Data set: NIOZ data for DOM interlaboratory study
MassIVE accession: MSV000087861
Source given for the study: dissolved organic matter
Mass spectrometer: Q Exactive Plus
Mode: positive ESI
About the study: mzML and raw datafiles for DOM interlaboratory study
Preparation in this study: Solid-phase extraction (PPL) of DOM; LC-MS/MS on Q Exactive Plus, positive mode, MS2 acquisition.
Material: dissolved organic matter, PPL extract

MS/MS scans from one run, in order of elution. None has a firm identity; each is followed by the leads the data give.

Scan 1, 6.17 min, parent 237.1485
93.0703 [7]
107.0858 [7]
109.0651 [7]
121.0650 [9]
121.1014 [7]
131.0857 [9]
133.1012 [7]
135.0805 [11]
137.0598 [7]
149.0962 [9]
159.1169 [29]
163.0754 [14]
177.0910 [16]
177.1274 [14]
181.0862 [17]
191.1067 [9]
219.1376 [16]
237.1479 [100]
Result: Ion C14H21O3+, likely [M+H]+ of C14H20O3; structure open.
Peak formulas, by exact mass: 93.0703: C7H9+; 107.0858: C8H11+; 109.0651: C7H9O+; 121.0650: C8H9O+; 121.1014: C9H13+; 131.0857: C10H11+; 133.1012: C10H13+; 135.0805: C9H11O+; 137.0598: C8H9O2+; 149.0962: C10H13O+; 159.1169: C12H15+; 163.0754: C10H11O2+; 177.0910: C11H13O2+; 177.1274: C12H17O+; 181.0862: C10H13O3+; 191.1067: C12H15O2+; 219.1376: C14H19O2+; 237.1479: C14H21O3+ (precursor)

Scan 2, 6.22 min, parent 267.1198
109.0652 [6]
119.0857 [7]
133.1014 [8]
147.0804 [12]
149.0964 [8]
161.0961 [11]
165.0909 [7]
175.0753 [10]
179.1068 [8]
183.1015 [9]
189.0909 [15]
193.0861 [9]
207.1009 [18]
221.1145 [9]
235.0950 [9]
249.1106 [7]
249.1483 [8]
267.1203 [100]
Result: Tentative composition C12H20NaO5+. This ion alone may not settle the call.
Peak formulas, by exact mass: 109.0652: C7H9O+; 119.0857: C9H11+; 133.1014: C10H13+; 147.0804: C10H11O+; 149.0964: C10H13O+; 161.0961: C11H13O+; 165.0909: C10H13O2+; 175.0753: C11H11O2+; 179.1068: C11H15O2+; 183.1015: C10H15O3+; 189.0909: C12H13O2+; 193.0861: C11H13O3+; 235.0950: C11H16NaO4+; 249.1106: C12H18NaO4+; 267.1203: C12H20NaO5+ (precursor)

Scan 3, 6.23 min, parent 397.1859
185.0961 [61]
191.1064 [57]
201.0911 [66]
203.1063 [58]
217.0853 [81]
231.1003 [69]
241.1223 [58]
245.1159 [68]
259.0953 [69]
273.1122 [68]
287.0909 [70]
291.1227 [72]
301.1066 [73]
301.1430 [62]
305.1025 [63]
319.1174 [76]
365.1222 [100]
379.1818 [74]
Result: Ion C20H29O8+, likely [M+H]+ of C20H28O8; structure open.

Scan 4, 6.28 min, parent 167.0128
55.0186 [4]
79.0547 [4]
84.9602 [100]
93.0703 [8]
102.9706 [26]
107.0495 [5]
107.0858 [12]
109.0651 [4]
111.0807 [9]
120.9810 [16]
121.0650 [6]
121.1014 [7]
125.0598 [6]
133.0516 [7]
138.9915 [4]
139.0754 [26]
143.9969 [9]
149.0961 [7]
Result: No formula scored well. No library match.

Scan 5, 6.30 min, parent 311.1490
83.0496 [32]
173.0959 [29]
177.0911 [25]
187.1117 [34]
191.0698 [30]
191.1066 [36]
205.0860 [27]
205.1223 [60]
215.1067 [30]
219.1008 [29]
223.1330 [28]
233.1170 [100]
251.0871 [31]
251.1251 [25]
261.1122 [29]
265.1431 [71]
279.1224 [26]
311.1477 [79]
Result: Fragments with one fitting formula: 83.0496 C5H7O+. No formula scored well. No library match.

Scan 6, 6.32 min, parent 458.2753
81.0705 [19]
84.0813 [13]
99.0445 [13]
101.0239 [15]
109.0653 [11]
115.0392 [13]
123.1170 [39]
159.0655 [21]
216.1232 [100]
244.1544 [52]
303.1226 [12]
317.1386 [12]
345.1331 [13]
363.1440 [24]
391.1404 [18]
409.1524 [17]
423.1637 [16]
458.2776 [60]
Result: Tentative composition C23H40NO8+.
Peak formulas, by exact mass: 81.0705: C6H9+; 84.0813: C5H10N+; 99.0445: C5H7O2+; 101.0239: C4H5O3+; 109.0653: C7H9O+; 115.0392: C5H7O3+; 123.1170: C9H15+; 159.0655: C7H11O4+; 216.1232: C10H18NO4+; 244.1544: C12H22NO4+; 458.2776: C23H40NO8+ (precursor)

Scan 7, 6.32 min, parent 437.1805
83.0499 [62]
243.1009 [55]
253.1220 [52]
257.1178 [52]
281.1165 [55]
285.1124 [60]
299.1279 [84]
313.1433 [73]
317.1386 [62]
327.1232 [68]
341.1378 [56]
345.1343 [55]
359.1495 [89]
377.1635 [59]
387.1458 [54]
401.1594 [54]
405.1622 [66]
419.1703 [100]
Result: Ion C22H29O9+, likely [M+H]+ of C22H28O9; structure open.
Peak formulas, by exact mass: 83.0499: C5H7O+; 257.1178: C16H17O3+; 285.1124: C17H17O4+; 299.1279: C18H19O4+; 317.1386: C18H21O5+; 327.1232: C19H19O5+; 345.1343: C19H21O6+; 359.1495: C20H23O6+; 387.1458: C21H23O7+; 419.1703: C22H27O8+

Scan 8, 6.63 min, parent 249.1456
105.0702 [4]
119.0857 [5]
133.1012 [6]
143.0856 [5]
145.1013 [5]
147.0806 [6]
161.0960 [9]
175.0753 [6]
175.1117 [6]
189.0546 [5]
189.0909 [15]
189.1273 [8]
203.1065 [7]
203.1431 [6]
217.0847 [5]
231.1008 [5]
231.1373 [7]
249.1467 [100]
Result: Ion C13H22NaO3+, likely [M+Na]+ of C13H22O3; structure open. This ion alone may not settle the call.
Peak formulas, by exact mass: 105.0702: C8H9+; 119.0857: C9H11+; 133.1012: C10H13+; 143.0856: C11H11+; 145.1013: C11H13+; 147.0806: C10H11O+; 161.0960: C11H13O+; 175.1117: C12H15O+; 189.1273: C13H17O+; 249.1467: C13H22NaO3+ (precursor)

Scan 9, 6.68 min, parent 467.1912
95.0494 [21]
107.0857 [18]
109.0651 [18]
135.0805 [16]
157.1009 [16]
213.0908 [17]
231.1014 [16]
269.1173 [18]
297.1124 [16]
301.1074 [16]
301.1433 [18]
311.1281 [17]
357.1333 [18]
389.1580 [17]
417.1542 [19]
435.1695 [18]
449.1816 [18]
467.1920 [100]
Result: Tentative composition C23H31O10+.
Peak formulas, by exact mass: 95.0494: C6H7O+; 107.0857: C8H11+; 109.0651: C7H9O+; 135.0805: C9H11O+; 157.1009: C12H13+; 213.0908: C14H13O2+; 231.1014: C14H15O3+; 269.1173: C17H17O3+; 301.1074: C17H17O5+; 301.1433: C18H21O4+; 357.1333: C20H21O6+; 449.1816: C23H29O9+; 467.1920: C23H31O10+ (precursor)

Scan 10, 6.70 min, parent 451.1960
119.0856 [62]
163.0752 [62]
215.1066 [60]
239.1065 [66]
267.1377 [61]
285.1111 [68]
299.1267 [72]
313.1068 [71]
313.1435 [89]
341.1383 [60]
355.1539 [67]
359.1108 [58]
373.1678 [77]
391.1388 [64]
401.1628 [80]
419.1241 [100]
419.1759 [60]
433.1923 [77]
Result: Tentative composition C23H31O9+.
Peak formulas, by exact mass: 119.0856: C9H11+; 163.0752: C10H11O2+; 215.1066: C14H15O2+; 239.1065: C16H15O2+; 313.1435: C19H21O4+; 391.1388: C20H23O8+

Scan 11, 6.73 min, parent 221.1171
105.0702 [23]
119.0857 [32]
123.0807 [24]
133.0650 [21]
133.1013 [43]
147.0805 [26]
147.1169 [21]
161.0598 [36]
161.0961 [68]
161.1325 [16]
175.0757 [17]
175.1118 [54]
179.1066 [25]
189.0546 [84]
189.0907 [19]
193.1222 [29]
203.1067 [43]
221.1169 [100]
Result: The ion is C13H17O3+.
Peak formulas, by exact mass: 105.0702: C8H9+; 119.0857: C9H11+; 123.0807: C8H11O+; 133.0650: C9H9O+; 133.1013: C10H13+; 147.0805: C10H11O+; 147.1169: C11H15+; 161.0598: C10H9O2+; 161.0961: C11H13O+; 175.0757: C11H11O2+; 175.1118: C12H15O+; 179.1066: C11H15O2+; 189.0907: C12H13O2+; 193.1222: C12H17O2+; 203.1067: C13H15O2+; 221.1169: C13H17O3+ (precursor)

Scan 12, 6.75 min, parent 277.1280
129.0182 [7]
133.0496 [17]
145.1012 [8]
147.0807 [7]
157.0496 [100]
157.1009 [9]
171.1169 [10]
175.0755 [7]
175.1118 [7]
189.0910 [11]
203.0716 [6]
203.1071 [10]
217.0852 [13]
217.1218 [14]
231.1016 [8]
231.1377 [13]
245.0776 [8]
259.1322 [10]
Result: Tentatively Triethyl citrate, CCOC(=O)CC(O)(CC(=O)OCC)C(=O)OCC (C12H20O7, [M+H]+).
Peak formulas, by exact mass: 129.0182: C5H5O4+; 133.0496: C5H9O4+; 145.1012: C11H13+; 147.0807: C10H11O+; 157.0496: C7H9O4+; 175.0755: C11H11O2+
Structure candidates for C12H20O7 [M+H]+, most likely first: Triethyl citrate, CCOC(=O)CC(O)(CC(=O)OCC)C(=O)OCC (0.60); none of these (0.40)

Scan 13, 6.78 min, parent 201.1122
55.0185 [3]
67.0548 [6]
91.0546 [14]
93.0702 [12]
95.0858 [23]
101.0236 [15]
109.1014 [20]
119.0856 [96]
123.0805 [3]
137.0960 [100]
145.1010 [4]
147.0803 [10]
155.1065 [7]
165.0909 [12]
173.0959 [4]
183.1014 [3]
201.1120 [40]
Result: Ion C10H17O4+, likely [M+H]+ of C10H16O4; structure open.
Peak formulas, by exact mass: 67.0548: C5H7+; 91.0546: C7H7+; 93.0702: C7H9+; 95.0858: C7H11+; 101.0236: C4H5O3+; 109.1014: C8H13+; 119.0856: C9H11+; 137.0960: C9H13O+; 147.0803: C10H11O+; 155.1065: C9H15O2+; 165.0909: C10H13O2+; 201.1120: C10H17O4+ (precursor)

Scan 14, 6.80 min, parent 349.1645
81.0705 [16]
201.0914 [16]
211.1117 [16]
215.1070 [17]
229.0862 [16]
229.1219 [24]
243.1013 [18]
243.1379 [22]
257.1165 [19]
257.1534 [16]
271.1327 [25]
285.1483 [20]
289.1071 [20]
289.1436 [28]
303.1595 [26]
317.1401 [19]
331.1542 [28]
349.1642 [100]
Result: Ion C19H25O6+, likely [M+H]+ of C19H24O6; structure open.
Peak formulas, by exact mass: 81.0705: C6H9+; 201.0914: C13H13O2+; 211.1117: C15H15O+; 215.1070: C14H15O2+; 229.0862: C14H13O3+; 243.1013: C15H15O3+; 243.1379: C16H19O2+; 257.1534: C17H21O2+; 271.1327: C17H19O3+; 289.1071: C16H17O5+; 289.1436: C17H21O4+; 303.1595: C18H23O4+; 317.1401: C18H21O5+; 331.1542: C19H23O5+; 349.1642: C19H25O6+ (precursor)

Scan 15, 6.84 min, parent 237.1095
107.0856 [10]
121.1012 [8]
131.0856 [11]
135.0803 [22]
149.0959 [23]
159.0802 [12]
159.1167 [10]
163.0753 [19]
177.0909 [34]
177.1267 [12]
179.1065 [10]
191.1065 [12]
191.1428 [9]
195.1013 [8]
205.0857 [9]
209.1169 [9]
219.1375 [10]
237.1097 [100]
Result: Ion C11H18NaO4+, likely [M+Na]+ of C11H18O4; structure open. This ion alone may not settle the call.
Peak formulas, by exact mass: 107.0856: C8H11+; 121.1012: C9H13+; 131.0856: C10H11+; 135.0803: C9H11O+; 149.0959: C10H13O+; 159.0802: C11H11O+; 163.0753: C10H11O2+; 177.0909: C11H13O2+; 179.1065: C11H15O2+; 195.1013: C11H15O3+; 237.1097: C11H18NaO4+ (precursor)

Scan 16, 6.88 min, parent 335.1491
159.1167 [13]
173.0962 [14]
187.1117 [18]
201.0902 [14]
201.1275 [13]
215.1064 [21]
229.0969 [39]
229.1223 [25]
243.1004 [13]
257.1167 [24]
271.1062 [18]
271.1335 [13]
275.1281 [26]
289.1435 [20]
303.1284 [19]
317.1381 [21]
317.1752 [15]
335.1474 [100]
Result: Mass differences fit CH2O2 to 289.1435, C2H4O2 to 275.1281, CH2O2 + H2O to 271.1335, C6H10O5 to 173.0962. Fragments with one fitting formula: 173.0962 C12H13O+. No formula scored well. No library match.

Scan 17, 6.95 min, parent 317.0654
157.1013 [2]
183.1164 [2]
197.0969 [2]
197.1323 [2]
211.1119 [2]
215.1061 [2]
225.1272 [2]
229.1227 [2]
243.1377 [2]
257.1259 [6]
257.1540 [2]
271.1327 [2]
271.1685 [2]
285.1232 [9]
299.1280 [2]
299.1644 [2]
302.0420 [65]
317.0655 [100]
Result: The ion is C16H13O7+.

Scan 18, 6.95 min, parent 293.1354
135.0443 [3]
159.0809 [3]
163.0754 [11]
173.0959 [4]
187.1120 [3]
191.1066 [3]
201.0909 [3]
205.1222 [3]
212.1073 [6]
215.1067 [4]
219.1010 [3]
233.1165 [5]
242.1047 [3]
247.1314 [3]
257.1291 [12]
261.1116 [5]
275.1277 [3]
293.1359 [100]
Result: Ion C14H22NaO5+, likely [M+Na]+ of C14H22O5; structure open. This ion alone may not settle the call.
Peak formulas, by exact mass: 135.0443: C8H7O2+; 159.0809: C11H11O+; 163.0754: C10H11O2+; 173.0959: C12H13O+; 187.1120: C13H15O+; 191.1066: C12H15O2+; 201.0909: C13H13O2+; 205.1222: C13H17O2+; 215.1067: C14H15O2+; 233.1165: C12H18NaO3+; 247.1314: C13H20NaO3+; 293.1359: C14H22NaO5+ (precursor)

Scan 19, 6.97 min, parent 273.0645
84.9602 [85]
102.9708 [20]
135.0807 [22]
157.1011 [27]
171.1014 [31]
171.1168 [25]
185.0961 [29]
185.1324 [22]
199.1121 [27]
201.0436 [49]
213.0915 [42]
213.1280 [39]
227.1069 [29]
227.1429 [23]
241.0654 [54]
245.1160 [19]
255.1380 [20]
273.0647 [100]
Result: Fragments with one fitting formula: 135.0807 C9H11O+. No formula scored well. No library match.

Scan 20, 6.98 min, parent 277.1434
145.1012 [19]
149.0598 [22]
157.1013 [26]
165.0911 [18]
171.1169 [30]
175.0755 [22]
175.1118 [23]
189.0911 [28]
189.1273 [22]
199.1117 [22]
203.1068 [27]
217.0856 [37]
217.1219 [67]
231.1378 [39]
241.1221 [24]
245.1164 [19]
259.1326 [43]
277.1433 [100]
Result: The ion is C16H21O4+.
Peak formulas, by exact mass: 145.1012: C11H13+; 149.0598: C9H9O2+; 157.1013: C12H13+; 165.0911: C10H13O2+; 171.1169: C13H15+; 175.0755: C11H11O2+; 175.1118: C12H15O+; 189.0911: C12H13O2+; 189.1273: C13H17O+; 199.1117: C14H15O+; 203.1068: C13H15O2+; 217.0856: C13H13O3+; 231.1378: C15H19O2+; 241.1221: C16H17O2+; 277.1433: C16H21O4+ (precursor)

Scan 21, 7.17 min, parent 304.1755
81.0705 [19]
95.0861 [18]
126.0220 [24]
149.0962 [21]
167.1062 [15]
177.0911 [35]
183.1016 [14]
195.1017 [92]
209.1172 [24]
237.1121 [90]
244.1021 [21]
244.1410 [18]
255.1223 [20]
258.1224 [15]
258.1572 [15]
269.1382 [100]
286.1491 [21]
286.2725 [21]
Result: Tentative composition C14H26NO6+.
Peak formulas, by exact mass: 81.0705: C6H9+; 95.0861: C7H11+; 149.0962: C10H13O+; 167.1062: C10H15O2+; 177.0911: C11H13O2+; 183.1016: C10H15O3+; 195.1017: C11H15O3+; 209.1172: C12H17O3+; 237.1121: C13H17O4+; 269.1382: C14H21O5+

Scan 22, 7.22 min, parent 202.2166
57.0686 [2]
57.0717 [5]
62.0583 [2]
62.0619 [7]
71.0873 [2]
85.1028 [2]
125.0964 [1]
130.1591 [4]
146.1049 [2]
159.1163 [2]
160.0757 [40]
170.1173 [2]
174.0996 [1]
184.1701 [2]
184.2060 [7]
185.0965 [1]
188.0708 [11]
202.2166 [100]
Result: Tentative composition C12H28NO+.

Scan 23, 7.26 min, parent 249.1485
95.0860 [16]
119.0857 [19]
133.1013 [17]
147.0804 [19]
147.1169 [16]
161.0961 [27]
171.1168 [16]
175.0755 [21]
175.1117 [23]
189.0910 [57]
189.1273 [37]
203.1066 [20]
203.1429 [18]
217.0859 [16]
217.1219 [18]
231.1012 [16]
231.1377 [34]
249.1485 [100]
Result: Ion C15H21O3+, likely [M+H]+ of C15H20O3; structure open.
Peak formulas, by exact mass: 95.0860: C7H11+; 119.0857: C9H11+; 133.1013: C10H13+; 147.0804: C10H11O+; 147.1169: C11H15+; 161.0961: C11H13O+; 171.1168: C13H15+; 175.0755: C11H11O2+; 175.1117: C12H15O+; 189.0910: C12H13O2+; 189.1273: C13H17O+; 203.1066: C13H15O2+; 203.1429: C14H19O+; 231.1377: C15H19O2+; 249.1485: C15H21O3+ (precursor)

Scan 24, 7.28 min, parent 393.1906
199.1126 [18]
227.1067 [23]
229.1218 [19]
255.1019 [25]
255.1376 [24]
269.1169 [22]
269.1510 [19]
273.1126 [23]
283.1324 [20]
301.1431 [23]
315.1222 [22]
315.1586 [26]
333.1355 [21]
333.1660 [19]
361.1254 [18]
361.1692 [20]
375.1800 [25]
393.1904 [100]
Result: Ion C21H29O7+, likely [M+H]+ of C21H28O7; structure open.

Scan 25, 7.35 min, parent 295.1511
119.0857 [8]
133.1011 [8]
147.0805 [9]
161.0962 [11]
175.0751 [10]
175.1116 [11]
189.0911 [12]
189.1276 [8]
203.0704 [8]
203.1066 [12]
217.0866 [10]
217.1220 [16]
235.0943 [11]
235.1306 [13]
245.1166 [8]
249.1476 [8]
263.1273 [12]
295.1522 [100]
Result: Tentative composition C12H19N6O3+. This spectrum alone may not be enough to confirm it.
Peak formulas, by exact mass: 175.1116: C10H13N3+•; 189.0911: C10H11N3O+•; 189.1276: C11H15N3+•; 203.0704: C10H9N3O2+•; 203.1066: C11H13N3O+•; 235.0943: C9H11N6O2+; 235.1306: C10H15N6O+; 295.1522: C12H19N6O3+ (precursor)
Structure candidates for C12H18N6O3 [M+H]+, most likely first: Puromycin aminonucleoside, CN(C)c1ncnc2c1ncn2C1OC(CO)C(N)C1O (0.44); CN(C)c1ncnc2c1ncn2C1OC(CO)C(O)C1N (0.03); none of these (0.53)
